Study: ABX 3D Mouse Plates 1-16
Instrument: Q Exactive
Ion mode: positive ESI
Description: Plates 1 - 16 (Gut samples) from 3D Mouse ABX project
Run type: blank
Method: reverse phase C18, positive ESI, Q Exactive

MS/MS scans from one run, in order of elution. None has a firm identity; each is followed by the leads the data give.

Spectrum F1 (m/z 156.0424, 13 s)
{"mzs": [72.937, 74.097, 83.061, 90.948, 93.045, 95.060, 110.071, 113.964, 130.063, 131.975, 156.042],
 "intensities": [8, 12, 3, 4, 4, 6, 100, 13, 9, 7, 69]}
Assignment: Reads as inorganic or metal-containing ion. This scan alone may not settle the call. Estimated probability 0.77.

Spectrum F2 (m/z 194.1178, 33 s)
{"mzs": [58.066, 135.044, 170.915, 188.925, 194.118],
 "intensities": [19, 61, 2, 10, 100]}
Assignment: Tentatively (4-carboxyphenyl)methyl-trimethylazanium, C[N+](C)(C)Cc1ccc(C(=O)O)cc1 (C11H16NO2, [M]+). Estimated probability 0.57.
Assigned peaks: 194.118 C11H16NO2+ (precursor); 135.044 C8H7O2+ (loss of C3H9N); 58.066 C3H8N+
Candidates for C11H16NO2 [M]+, with the chance of each: (4-carboxyphenyl)methyl-trimethylazanium, C[N+](C)(C)Cc1ccc(C(=O)O)cc1, p=0.57; (3-carboxyphenyl)methyl-trimethylazanium, C[N+](C)(C)Cc1cccc(C(=O)O)c1, p=0.06; not listed, p=0.37

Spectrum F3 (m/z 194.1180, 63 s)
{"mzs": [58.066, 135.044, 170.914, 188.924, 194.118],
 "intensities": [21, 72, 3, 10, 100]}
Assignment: Tentatively (4-carboxyphenyl)methyl-trimethylazanium, C[N+](C)(C)Cc1ccc(C(=O)O)cc1 (C11H16NO2, [M]+). Estimated probability 0.57.
Assigned peaks: 194.118 C11H16NO2+ (precursor); 135.044 C8H7O2+ (loss of C3H9N); 58.066 C3H8N+
Candidates for C11H16NO2 [M]+, with the chance of each: (4-carboxyphenyl)methyl-trimethylazanium, C[N+](C)(C)Cc1ccc(C(=O)O)cc1, p=0.57; (3-carboxyphenyl)methyl-trimethylazanium, C[N+](C)(C)Cc1cccc(C(=O)O)c1, p=0.06; not listed, p=0.37

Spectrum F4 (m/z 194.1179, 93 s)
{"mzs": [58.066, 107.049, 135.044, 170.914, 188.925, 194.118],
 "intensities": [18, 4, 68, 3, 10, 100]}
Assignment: Tentatively (4-carboxyphenyl)methyl-trimethylazanium, C[N+](C)(C)Cc1ccc(C(=O)O)cc1 (C11H16NO2, [M]+). Estimated probability 0.57.
Assigned peaks: 194.118 C11H16NO2+ (precursor); 135.044 C8H7O2+ (loss of C3H9N); 107.049 C7H7O+ (loss of C4H9NO); 58.066 C3H8N+
Candidates for C11H16NO2 [M]+, with the chance of each: (4-carboxyphenyl)methyl-trimethylazanium, C[N+](C)(C)Cc1ccc(C(=O)O)cc1, p=0.57; (3-carboxyphenyl)methyl-trimethylazanium, C[N+](C)(C)Cc1cccc(C(=O)O)c1, p=0.06; not listed, p=0.37

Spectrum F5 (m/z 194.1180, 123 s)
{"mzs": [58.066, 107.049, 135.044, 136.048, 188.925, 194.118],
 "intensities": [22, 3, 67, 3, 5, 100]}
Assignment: Tentatively (4-carboxyphenyl)methyl-trimethylazanium, C[N+](C)(C)Cc1ccc(C(=O)O)cc1 (C11H16NO2, [M]+). Estimated probability 0.58.
Assigned peaks: 194.118 C11H16NO2+ (precursor); 135.044 C8H7O2+ (loss of C3H9N); 107.049 C7H7O+ (loss of C4H9NO); 58.066 C3H8N+
Candidates for C11H16NO2 [M]+, with the chance of each: (4-carboxyphenyl)methyl-trimethylazanium, C[N+](C)(C)Cc1ccc(C(=O)O)cc1, p=0.58; (3-carboxyphenyl)methyl-trimethylazanium, C[N+](C)(C)Cc1cccc(C(=O)O)c1, p=0.06; not listed, p=0.36

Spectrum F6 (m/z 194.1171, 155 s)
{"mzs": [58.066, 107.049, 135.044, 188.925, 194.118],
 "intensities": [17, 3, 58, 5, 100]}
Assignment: Tentatively (4-carboxyphenyl)methyl-trimethylazanium, C[N+](C)(C)Cc1ccc(C(=O)O)cc1 (C11H16NO2, [M]+). Estimated probability 0.57.
Assigned peaks: 194.118 C11H16NO2+ (precursor); 135.044 C8H7O2+ (loss of C3H9N); 107.049 C7H7O+ (loss of C4H9NO); 58.066 C3H8N+
Candidates for C11H16NO2 [M]+, with the chance of each: (4-carboxyphenyl)methyl-trimethylazanium, C[N+](C)(C)Cc1ccc(C(=O)O)cc1, p=0.57; (3-carboxyphenyl)methyl-trimethylazanium, C[N+](C)(C)Cc1cccc(C(=O)O)c1, p=0.06; not listed, p=0.37

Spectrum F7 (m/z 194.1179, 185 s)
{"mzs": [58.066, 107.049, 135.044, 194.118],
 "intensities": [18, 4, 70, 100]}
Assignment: Tentatively (4-carboxyphenyl)methyl-trimethylazanium, C[N+](C)(C)Cc1ccc(C(=O)O)cc1 (C11H16NO2, [M]+). Estimated probability 0.58.
Assigned peaks: 194.118 C11H16NO2+ (precursor); 135.044 C8H7O2+ (loss of C3H9N); 107.049 C7H7O+ (loss of C4H9NO); 58.066 C3H8N+
Candidates for C11H16NO2 [M]+, with the chance of each: (4-carboxyphenyl)methyl-trimethylazanium, C[N+](C)(C)Cc1ccc(C(=O)O)cc1, p=0.58; (3-carboxyphenyl)methyl-trimethylazanium, C[N+](C)(C)Cc1cccc(C(=O)O)c1, p=0.06; not listed, p=0.36

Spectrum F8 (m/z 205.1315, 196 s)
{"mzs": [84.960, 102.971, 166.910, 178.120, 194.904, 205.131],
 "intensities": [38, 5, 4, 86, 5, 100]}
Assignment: Tentative composition C10H18N2NaO+. Estimated probability 0.84.
Assigned peaks: 205.131 C10H18N2NaO+ (precursor); 178.120 C9H17NNaO+ (loss of HCN)
